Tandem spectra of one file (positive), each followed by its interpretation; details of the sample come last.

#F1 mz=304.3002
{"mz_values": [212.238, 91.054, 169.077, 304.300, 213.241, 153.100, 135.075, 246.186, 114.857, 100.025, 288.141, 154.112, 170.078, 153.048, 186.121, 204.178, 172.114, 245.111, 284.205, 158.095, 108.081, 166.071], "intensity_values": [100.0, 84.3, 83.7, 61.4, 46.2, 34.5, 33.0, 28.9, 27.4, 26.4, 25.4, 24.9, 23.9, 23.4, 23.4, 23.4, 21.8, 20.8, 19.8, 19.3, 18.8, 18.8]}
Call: Tentatively Benzododecinium, CCCCCCCCCCCC[N+](C)(C)Cc1ccccc1 or a related isomer (C21H38N, [M]+). Much of the strong signal is not assigned to this ion. Eluted at 9.1 min.

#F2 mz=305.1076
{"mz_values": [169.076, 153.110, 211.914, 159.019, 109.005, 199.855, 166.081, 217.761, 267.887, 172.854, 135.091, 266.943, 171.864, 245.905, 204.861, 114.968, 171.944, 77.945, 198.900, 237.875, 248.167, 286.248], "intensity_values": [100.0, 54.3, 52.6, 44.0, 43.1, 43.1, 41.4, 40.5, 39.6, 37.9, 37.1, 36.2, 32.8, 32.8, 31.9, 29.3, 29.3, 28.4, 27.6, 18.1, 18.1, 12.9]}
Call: [M+H]+ of C12H21N2O3PS; best candidate, uncertain: diazinon, CCOP(=S)(OCC)Oc1cc(C)nc(C(C)C)n1. Much of the strong signal is not assigned to this ion. Eluted at 9.5 min.

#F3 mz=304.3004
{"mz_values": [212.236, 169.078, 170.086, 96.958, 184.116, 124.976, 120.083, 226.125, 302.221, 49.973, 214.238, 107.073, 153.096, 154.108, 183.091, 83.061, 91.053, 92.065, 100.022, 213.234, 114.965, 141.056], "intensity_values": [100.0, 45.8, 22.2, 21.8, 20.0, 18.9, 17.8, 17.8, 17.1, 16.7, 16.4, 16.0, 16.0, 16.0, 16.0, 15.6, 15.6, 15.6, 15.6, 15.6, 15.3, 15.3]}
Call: Tentatively Benzododecinium, CCCCCCCCCCCC[N+](C)(C)Cc1ccccc1 or a related isomer (C21H38N, [M]+). Much of the strong signal is not assigned to this ion. Eluted at 9.1 min.

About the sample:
Instrument: maXis
Study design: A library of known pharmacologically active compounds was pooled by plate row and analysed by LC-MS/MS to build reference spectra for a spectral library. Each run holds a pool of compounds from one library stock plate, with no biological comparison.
Run type: standard
Dose: 10 µM
Extract: methanol
Title: NIH Pharmacologically Active Library
